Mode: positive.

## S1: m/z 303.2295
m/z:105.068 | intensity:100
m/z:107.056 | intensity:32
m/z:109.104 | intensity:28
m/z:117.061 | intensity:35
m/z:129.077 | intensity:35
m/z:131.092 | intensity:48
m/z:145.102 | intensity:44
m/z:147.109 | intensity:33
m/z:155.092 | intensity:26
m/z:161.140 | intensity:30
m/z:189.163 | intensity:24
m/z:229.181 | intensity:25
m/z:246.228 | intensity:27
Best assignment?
Tentative composition C18H32NaO2+. Another ion of the same compound would help confirm this. Much of the strong signal is not assigned to this ion. RT = 452 s

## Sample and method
Source given for the study: animalia
MS platform: maXis
Preparation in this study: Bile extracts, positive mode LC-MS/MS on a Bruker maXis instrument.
Method: positive mode LC-MS/MS, maXis
Material: bile
Project: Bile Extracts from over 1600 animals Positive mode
Keywords: Bile Acids, Animals, Bile Salts
